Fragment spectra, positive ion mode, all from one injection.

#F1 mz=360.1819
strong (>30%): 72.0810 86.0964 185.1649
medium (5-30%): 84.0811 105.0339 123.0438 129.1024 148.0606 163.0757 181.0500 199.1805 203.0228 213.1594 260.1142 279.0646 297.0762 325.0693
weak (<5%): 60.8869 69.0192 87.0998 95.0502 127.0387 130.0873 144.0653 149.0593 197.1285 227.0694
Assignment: Ion formula probably C20H26NO5+. This scan alone may not settle the call. Retention time: 0.7 min.

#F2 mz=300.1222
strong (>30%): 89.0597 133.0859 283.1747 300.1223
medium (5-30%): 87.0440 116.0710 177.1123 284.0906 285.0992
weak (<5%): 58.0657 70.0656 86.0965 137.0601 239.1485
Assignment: Fragments with one fitting formula: 116.0710 C5H10NO2+, 89.0597 C4H9O2+, 87.0440 C4H7O2+. Often a marker: 89.0597 (polyethylene glycol unit); isomers are possible. No confident formula. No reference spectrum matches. Retention time: 1.0 min.

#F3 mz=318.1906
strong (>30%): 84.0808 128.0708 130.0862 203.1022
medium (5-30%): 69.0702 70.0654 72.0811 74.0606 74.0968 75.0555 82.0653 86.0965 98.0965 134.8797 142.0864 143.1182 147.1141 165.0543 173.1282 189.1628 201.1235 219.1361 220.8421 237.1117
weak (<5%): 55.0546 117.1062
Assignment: Ion formula probably C15H28NO6+. This scan alone may not settle the call. Retention time: 1.3 min.

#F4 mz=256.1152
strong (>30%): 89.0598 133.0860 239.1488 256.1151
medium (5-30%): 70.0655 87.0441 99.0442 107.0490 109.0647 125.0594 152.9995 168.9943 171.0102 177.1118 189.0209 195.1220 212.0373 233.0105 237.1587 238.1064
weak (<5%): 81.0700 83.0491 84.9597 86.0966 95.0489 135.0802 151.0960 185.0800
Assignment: Fragments: 133.0860 C6H13O3+, 99.0442 C5H7O2+, 89.0598 C4H9O2+, 70.0655 C4H8N+. Ion formula probably C10H19NNaO5+. Retention time: 1.5 min.
Ranked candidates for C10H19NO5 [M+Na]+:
Hopantenic acid, CC(C)(CO)C(O)C(=O)NCCCC(=O)O, p=0.10
other, p=0.90

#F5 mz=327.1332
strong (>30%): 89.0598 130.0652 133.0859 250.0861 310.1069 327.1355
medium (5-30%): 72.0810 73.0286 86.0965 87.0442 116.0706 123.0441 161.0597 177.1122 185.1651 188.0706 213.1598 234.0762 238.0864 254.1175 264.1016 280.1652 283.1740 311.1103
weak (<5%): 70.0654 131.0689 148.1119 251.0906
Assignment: Neutral losses: NH3 to 310.1069. Peaks explained: 310.1069 C18H16NO4+, 264.1016 C17H14NO2+, 250.0861 C16H12NO2+, 130.0652 C9H8N+, 116.0706 C5H10NO2+, 86.0965 C5H12N+. C18H19N2O4+; most likely C18H18N2O4 as [M+H]+. No structure assigned. Retention time: 1.6 min.
Ranked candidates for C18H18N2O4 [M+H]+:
O=C(O)C1CC2c3ccccc3NC2C(c2ccc(O)c(O)c2)N1, p=0.44
other, p=0.56

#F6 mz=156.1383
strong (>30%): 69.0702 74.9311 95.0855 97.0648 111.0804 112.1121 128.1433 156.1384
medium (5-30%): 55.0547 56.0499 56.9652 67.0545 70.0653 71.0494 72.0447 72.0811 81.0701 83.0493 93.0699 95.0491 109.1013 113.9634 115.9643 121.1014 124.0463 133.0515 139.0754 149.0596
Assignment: Neutral losses: CO to 128.1433, H2O + NH3 to 121.1014, C2H7N to 111.0804, C3H9N to 97.0648. Fragment formulas: 128.1433 C8H18N+, 112.1121 C7H14N+, 95.0855 C7H11+, 69.0702 C5H9+. C9H18NO+; most likely C9H17NO as [M+H]+. No structure assigned. Retention time: 1.7 min.

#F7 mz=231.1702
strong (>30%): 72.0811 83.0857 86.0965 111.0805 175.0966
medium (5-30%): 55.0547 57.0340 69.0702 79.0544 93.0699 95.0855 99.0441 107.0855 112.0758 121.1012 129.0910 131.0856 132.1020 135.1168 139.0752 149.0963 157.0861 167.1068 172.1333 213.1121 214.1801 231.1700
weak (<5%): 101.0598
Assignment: Peaks explained: 121.1012 C9H13+, 111.0805 C7H11O+, 86.0965 C5H12N+, 83.0857 C6H11+, 72.0811 C4H10N+, 55.0547 C4H7+. C11H23N2O3+; most likely C11H22N2O3 as [M+H]+. No structure assigned. Retention time: 1.9 min.

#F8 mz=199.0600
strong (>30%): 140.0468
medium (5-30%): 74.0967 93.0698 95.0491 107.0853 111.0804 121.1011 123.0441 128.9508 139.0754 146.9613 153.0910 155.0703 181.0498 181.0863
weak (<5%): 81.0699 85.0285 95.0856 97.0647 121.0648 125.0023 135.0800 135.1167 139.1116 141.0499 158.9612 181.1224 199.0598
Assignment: Neutral losses: CO2 to 155.0703. C9H11O5+; most likely C9H10O5 as [M+H]+. No structure assigned. This scan alone may not settle the call. Retention time: 2.1 min.
Ranked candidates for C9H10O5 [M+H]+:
Syringic acid, COc1cc(C(=O)O)cc(OC)c1O, p=0.30
3-Hydroxy-4,5-dimethoxybenzoic acid, COc1cc(C(=O)O)cc(O)c1OC, p=0.14
other, p=0.56

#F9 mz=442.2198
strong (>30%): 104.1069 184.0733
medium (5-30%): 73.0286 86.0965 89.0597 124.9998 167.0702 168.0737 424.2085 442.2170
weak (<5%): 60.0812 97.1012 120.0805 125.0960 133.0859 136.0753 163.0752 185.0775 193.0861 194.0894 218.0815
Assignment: Assigned ions: 184.0733 C5H15NO4P+, 167.0702 C9H11O3+, 104.1069 C5H14NO+, 86.0965 C5H12N+. C18H37NO9P+; most likely C18H36NO9P as [M+H]+. No structure assigned. Retention time: 2.3 min.

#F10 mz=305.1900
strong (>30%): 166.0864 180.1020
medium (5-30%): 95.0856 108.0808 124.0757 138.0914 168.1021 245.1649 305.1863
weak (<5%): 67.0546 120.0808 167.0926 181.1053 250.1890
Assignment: Fragments with one fitting formula: 95.0856 C7H11+. No confident formula. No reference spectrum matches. Retention time: 2.4 min.

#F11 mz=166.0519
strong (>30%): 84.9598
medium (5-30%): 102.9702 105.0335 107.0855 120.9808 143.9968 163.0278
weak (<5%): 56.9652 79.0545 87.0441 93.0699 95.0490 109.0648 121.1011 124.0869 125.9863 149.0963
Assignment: Reads as calcium adduct ion (CaC5H13NONa+). Retention time: 2.5 min.

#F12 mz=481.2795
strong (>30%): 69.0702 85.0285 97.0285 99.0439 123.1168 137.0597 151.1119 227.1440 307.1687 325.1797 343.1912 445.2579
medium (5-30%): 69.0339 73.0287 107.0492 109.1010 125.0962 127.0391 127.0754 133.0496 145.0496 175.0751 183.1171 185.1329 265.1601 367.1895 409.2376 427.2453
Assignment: Neutral losses: 2 H2O to 445.2579. Fragments with one fitting formula: 151.1119 C10H15O+, 127.0391 C6H7O3+, 123.1168 C9H15+, 109.1010 C8H13+, 85.0285 C4H5O2+, 73.0287 C3H5O2+, 69.0702 C5H9+, 69.0339 C4H5O+. No confident formula. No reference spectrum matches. Retention time: 2.7 min.

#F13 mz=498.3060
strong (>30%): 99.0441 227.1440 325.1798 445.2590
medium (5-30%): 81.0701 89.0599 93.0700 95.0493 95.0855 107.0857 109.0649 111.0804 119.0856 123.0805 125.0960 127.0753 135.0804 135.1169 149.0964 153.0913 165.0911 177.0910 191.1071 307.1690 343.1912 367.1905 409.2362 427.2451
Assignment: C26H44NO8+; most likely C26H40O8 as [M+NH4]+. No structure assigned. This scan alone may not settle the call. Retention time: 2.7 min.

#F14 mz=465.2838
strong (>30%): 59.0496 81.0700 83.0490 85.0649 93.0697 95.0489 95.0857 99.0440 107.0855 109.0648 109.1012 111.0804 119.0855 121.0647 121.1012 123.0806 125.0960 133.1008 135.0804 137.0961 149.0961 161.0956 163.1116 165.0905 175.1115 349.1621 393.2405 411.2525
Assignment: Neutral losses: 3 H2O to 411.2525. Ion formula probably C26H41O7+. Retention time: 2.7 min.

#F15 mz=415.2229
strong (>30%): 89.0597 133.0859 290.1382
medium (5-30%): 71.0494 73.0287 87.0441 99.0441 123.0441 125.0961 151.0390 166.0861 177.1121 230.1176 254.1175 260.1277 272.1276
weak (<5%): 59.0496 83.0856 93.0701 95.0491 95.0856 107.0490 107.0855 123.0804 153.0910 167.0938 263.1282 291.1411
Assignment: Main product ions: 290.1382 C16H20NO4+, 230.1176 C14H16NO2+. Ion formula probably C23H31N2O5+. Retention time: 2.9 min.

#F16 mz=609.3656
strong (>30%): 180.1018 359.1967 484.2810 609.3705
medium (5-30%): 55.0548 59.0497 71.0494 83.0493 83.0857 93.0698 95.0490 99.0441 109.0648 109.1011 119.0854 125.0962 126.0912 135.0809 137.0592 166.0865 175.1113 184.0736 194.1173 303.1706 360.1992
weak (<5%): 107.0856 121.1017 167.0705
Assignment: Fragments with one fitting formula: 119.0854 C9H11+, 109.1011 C8H13+, 93.0698 C7H9+, 83.0857 C6H11+, 83.0493 C5H7O+, 71.0494 C4H7O+, 59.0497 C3H7O+, 55.0548 C4H7+. No confident formula. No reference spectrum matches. Retention time: 2.9 min.

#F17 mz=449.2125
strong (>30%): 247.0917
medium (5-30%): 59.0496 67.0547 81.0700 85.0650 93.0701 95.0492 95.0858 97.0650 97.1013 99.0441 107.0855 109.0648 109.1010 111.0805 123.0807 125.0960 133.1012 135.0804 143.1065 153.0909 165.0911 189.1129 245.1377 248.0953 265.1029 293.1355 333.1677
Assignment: Fragments with one fitting formula: 133.1012 C10H13+, 123.0807 C8H11O+, 109.1010 C8H13+, 107.0855 C8H11+, 97.1013 C7H13+, 95.0858 C7H11+, 85.0650 C5H9O+, 81.0700 C6H9+. No confident formula. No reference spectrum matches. Retention time: 2.9 min.

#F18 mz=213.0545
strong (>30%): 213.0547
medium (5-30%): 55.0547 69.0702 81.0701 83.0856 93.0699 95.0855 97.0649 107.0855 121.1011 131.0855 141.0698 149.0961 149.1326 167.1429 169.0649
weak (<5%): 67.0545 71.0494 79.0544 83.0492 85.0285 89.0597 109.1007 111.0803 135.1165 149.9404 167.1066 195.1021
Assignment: Neutral losses: CO2 to 169.0649. Ion formula C13H9O3+; adduct and structure open. Retention time: 3.1 min.

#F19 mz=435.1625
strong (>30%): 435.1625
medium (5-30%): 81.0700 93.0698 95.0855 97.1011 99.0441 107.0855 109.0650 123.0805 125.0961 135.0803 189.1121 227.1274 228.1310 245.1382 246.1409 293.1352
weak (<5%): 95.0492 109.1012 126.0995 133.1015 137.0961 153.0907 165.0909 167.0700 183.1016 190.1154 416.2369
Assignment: Fragments with one fitting formula: 133.1015 C10H13+, 109.1012 C8H13+, 109.0650 C7H9O+, 107.0855 C8H11+, 97.1011 C7H13+, 95.0855 C7H11+, 93.0698 C7H9+, 81.0700 C6H9+. No confident formula. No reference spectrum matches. Retention time: 3.2 min.

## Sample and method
Source given for the study: environmental samples
MS platform: Q Exactive
Preparation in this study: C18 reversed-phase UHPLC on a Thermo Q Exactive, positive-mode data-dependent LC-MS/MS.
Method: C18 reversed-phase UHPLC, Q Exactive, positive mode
Data set: EMP 500 Metabolomics
Keywords: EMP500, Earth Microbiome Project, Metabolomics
